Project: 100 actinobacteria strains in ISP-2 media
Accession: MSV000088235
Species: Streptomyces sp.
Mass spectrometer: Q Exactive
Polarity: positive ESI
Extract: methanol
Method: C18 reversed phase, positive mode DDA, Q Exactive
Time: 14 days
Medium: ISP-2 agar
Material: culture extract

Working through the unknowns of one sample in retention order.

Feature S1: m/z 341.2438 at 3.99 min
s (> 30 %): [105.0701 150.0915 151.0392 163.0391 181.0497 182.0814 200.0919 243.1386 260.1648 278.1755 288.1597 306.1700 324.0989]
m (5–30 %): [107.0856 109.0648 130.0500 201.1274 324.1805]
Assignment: Ion formula probably C18H33N2O4+. The call may need more than this one scan.
Fragment ions: 105.0701 C8H9+ | 107.0856 C8H11+ | 109.0648 C7H9O+ | 130.0500 C5H8NO3+ | 150.0915 C9H12NO+ (loss of C9H21NO3) | 151.0392 C8H7O3+ (loss of C10H26N2O) | 163.0391 C9H7O3+ (loss of C9H26N2O) | 181.0497 C9H9O4+ (loss of C9H24N2) | 182.0814 C9H12NO3+ (loss of C9H21NO) | 200.0919 C9H14NO4+ (loss of C9H19N) | 260.1648 C16H22NO2+ (loss of C2H11NO2) | 278.1755 C16H24NO3+ (loss of C2H9NO)

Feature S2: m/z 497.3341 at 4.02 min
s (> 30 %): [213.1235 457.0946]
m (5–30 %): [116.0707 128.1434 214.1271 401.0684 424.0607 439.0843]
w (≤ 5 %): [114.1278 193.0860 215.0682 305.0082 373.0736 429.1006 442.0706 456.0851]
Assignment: Fragments with one fitting formula: 128.1434 C8H18N+, 116.0707 C5H10NO2+.

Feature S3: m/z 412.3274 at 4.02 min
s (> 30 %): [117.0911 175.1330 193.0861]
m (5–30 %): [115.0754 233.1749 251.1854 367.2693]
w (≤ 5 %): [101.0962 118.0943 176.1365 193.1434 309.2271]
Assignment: Ion formula probably C20H46NO7+.
Chance of each structure for C20H42O7 [M+NH4]+: CCOCC(C)OCC(C)OCC(C)OCC(C)OCC(C)OCC(C)O: 32% | CCOC(C)COC(C)COC(C)COC(C)COC(C)COC(C)CO: 15% | other: 53%
Fragment ions: 115.0754 C6H11O2+ | 117.0911 C6H13O2+ | 175.1330 C9H19O3+ | 251.1854 C12H27O5+ (loss of C8H19NO2) | 367.2693 C18H39O7+ (loss of C2H7N)

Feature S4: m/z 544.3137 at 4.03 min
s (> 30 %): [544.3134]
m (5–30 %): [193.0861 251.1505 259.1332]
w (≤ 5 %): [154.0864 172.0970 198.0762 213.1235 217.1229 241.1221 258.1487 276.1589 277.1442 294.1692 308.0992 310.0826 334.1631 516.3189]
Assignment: Fragments with one fitting formula: 154.0864 C8H12NO2+.

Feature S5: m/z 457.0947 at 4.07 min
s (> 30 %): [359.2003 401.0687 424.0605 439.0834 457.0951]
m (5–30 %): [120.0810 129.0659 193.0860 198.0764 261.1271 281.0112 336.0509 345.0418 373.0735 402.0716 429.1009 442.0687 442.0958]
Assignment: Ion formula probably C26H18ClN2O4+.
Fragment ions: 120.0810 C8H10N+ | 345.0418 C20H10ClN2O2+ (loss of C6H8O2) | 373.0735 C22H14ClN2O2+ (loss of C4H4O2) | 401.0687 C23H14ClN2O3+ (loss of C3H4O) | 424.0605 C25H13ClN2O3+• | 429.1009 C25H18ClN2O3+ (loss of CO) | 439.0834 C26H16ClN2O3+ (loss of H2O) | 457.0951 C26H18ClN2O4+ (precursor)

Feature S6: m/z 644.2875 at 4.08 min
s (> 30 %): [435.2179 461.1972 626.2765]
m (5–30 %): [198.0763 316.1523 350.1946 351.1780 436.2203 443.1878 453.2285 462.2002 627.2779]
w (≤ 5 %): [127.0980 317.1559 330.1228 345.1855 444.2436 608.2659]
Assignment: Neutral losses: H2O to 626.2765.

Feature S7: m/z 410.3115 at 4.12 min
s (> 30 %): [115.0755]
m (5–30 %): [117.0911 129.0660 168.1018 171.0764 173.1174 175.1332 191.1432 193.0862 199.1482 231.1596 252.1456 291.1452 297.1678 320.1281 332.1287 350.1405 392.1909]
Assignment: Fragments with one fitting formula: 171.0764 C7H11N2O3+, 129.0660 C5H9N2O2+, 117.0911 C6H13O2+, 115.0755 C6H11O2+. Candidate ion formulas, none certain: C20H44NO7+ 0.22.

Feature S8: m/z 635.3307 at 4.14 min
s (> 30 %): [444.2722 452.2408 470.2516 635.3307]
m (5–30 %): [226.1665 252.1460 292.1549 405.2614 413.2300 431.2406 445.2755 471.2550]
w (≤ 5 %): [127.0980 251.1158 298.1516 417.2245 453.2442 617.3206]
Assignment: Candidate ion formulas, none certain: C36H47N2O8+ 0.10.

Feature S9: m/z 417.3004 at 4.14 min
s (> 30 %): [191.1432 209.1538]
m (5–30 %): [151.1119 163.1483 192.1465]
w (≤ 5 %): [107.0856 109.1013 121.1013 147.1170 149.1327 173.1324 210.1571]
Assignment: Candidate ion formulas, none certain: C26H41O4+ 0.82. Under C26H41O4+: main product ions: 209.1538 C13H21O2+, 191.1432 C13H19O+, 163.1483 C12H19+, 151.1119 C10H15O+, 147.1170 C11H15+, 109.1013 C8H13+.

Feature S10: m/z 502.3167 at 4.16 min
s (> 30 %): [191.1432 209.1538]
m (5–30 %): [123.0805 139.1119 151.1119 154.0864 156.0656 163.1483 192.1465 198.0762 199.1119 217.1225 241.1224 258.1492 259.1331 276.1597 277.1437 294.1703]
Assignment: Ion formula probably C29H44NO6+.
Fragment ions: 123.0805 C8H11O+ | 139.1119 C9H15O+ | 151.1119 C10H15O+ | 154.0864 C8H12NO2+ | 156.0656 C7H10NO3+ | 163.1483 C12H19+ | 191.1432 C13H19O+ | 198.0762 C9H12NO4+ | 199.1119 C14H15O+ | 209.1538 C13H21O2+ | 217.1225 C14H17O2+ | 241.1224 C16H17O2+ | 258.1492 C16H20NO2+ | 259.1331 C16H19O3+ | 276.1597 C16H22NO3+ | 277.1437 C16H21O4+ | 294.1703 C16H24NO4+

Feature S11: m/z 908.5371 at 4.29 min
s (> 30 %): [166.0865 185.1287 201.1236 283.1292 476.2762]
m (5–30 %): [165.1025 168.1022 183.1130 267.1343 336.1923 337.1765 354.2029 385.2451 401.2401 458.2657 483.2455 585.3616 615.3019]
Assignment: Fragments with one fitting formula: 165.1025 C9H13N2O+.

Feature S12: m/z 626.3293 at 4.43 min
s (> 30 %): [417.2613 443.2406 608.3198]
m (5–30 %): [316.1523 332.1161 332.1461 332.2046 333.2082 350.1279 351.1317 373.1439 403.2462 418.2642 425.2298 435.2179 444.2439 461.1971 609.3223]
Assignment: Neutral losses: H2O to 608.3198.

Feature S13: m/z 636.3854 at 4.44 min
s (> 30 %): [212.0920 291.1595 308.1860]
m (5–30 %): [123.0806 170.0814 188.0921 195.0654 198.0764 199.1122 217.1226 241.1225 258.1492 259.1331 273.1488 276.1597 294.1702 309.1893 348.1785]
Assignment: Fragments with one fitting formula: 170.0814 C8H12NO3+, 123.0806 C8H11O+. Candidate ion formulas, none certain: C33H54N3O9+ 0.11.

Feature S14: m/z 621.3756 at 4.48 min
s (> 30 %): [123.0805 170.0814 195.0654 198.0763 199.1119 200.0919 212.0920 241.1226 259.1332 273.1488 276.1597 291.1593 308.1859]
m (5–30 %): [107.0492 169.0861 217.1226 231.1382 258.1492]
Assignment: Candidate ion formulas, none certain: C33H53N2O9+ 0.11.

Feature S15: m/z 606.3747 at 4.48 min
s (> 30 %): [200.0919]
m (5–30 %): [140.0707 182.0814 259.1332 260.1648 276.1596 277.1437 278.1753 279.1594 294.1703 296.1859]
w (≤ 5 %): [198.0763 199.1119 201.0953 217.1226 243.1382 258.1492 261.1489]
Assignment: Candidate ion formulas, none certain: C32H52N3O8+ 0.26; C30H57NO9P+ 0.23.

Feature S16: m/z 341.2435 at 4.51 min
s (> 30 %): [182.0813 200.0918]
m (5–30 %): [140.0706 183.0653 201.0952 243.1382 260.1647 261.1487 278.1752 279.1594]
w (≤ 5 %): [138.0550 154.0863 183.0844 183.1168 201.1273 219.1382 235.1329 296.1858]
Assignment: Ion formula probably C18H33N2O4+.
Fragment ions: 138.0550 C7H8NO2+ | 140.0706 C7H10NO2+ | 182.0813 C9H12NO3+ (loss of C9H21NO) | 183.0653 C9H11O4+ (loss of C9H22N2) | 200.0918 C9H14NO4+ (loss of C9H19N) | 260.1647 C16H22NO2+ (loss of C2H11NO2) | 278.1752 C16H24NO3+ (loss of C2H9NO)

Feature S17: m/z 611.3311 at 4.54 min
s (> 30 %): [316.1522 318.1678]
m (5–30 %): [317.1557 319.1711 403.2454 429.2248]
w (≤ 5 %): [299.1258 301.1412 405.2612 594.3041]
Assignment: Candidate ion formulas, none certain: C34H47N2O8+ 0.22.

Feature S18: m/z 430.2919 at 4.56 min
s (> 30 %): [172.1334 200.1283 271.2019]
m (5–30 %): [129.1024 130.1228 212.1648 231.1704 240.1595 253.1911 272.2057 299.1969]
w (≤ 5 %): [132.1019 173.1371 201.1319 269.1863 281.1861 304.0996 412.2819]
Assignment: Candidate ion formulas, none certain: C21H40N3O6+ 0.49.

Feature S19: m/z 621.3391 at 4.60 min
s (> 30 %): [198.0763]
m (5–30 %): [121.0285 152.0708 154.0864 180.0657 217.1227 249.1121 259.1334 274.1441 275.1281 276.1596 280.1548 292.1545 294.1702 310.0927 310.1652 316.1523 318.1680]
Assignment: Ion formula probably C32H49N2O10+.
Fragment ions: 121.0285 C7H5O2+ | 152.0708 C8H10NO2+ | 154.0864 C8H12NO2+ | 180.0657 C9H10NO3+ | 198.0763 C9H12NO4+ | 217.1227 C14H17O2+ | 249.1121 C14H17O4+ | 259.1334 C16H19O3+ | 274.1441 C16H20NO3+ | 275.1281 C16H19O4+ | 276.1596 C16H22NO3+ | 280.1548 C15H22NO4+ | 292.1545 C16H22NO4+ | 294.1702 C16H24NO4+ | 310.0927 C14H16NO7+ | 310.1652 C16H24NO5+ | 316.1523 C15H24O7+•

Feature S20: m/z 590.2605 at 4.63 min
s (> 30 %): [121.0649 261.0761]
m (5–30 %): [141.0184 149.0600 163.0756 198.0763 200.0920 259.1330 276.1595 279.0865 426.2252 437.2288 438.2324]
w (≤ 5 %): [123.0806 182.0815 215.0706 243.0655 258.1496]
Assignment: Candidate ion formulas, none certain: C30H40NO11+ 0.52. The first would be C30H36O11 as [M+NH4]+. Under C30H40NO11+: peaks explained: 279.0865 C14H15O6+, 276.1595 C16H22NO3+, 261.0761 C14H13O5+, 259.1330 C16H19O3+, 243.0655 C14H11O4+, 215.0706 C13H11O3+, 200.0920 C9H14NO4+, 198.0763 C9H12NO4+, 182.0815 C9H12NO3+, 163.0756 C10H11O2+, 149.0600 C9H9O2+, 141.0184 C6H5O4+, 121.0649 C8H9O+.

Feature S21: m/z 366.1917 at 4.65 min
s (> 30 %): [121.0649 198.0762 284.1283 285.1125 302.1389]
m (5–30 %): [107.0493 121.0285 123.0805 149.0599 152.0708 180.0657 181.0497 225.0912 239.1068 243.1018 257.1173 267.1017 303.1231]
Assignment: Candidate ion formulas, none certain: C19H28NO6+ 0.60. Under C19H28NO6+: peaks explained: 303.1231 C17H19O5+, 302.1389 C17H20NO4+, 285.1125 C17H17O4+, 284.1283 C17H18NO3+, 267.1017 C17H15O3+, 257.1173 C16H17O3+, 239.1068 C16H15O2+, 198.0762 C9H12NO4+, 181.0497 C9H9O4+, 180.0657 C9H10NO3+, 152.0708 C8H10NO2+, 149.0599 C9H9O2+, 123.0805 C8H11O+, 121.0649 C8H9O+, 121.0285 C7H5O2+, 107.0493 C7H7O+.

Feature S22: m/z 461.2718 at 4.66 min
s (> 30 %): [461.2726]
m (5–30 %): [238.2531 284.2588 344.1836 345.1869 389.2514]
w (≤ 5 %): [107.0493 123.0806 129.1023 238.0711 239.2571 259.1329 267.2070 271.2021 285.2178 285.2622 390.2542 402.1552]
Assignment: Fragments with one fitting formula: 107.0493 C7H7O+.

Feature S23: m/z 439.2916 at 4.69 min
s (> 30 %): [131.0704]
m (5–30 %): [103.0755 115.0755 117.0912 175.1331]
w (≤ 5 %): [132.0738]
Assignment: Likely formula C21H42O9 ([M+H]+, ion C21H43O9+). Class: Organooxygen compounds.
Chance of each structure for C21H42O9 [M+H]+: CC(O)COC(C)COC(C)COC(C)COC(C)COC(C)COC(C)C(=O)O (in silico): 15% | CC(O)COC(C)COC(C)COC(C)COC(C)COC(C)COCCC(=O)O: 9% | other: 76%
Fragment ions: 103.0755 C5H11O2+ | 115.0755 C6H11O2+ | 117.0912 C6H13O2+ | 131.0704 C6H11O3+ | 175.1331 C9H19O3+

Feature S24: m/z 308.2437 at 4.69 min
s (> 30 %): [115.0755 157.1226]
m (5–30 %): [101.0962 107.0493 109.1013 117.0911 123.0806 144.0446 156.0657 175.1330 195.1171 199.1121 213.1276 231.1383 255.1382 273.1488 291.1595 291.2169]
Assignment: Ion formula probably C15H34NO5+.
Fragment ions: 101.0962 C6H13O+ | 107.0493 C7H7O+ | 109.1013 C8H13+ (loss of C7H21NO5) | 115.0755 C6H11O2+ (loss of C9H23NO3) | 117.0911 C6H13O2+ (loss of C9H21NO3) | 123.0806 C8H11O+ (loss of C7H23NO4) | 157.1226 C9H17O2+ (loss of C6H17NO3) | 175.1330 C9H19O3+ (loss of C6H15NO2) | 291.2169 C15H31O5+ (loss of NH3)

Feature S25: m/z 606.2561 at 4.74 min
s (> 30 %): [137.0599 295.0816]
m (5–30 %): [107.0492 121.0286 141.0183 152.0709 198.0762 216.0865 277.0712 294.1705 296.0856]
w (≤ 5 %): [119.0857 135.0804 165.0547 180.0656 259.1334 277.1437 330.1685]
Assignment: Fragments with one fitting formula: 152.0709 C8H10NO2+. Candidate ion formulas, none certain: C30H40NO12+ 0.24.
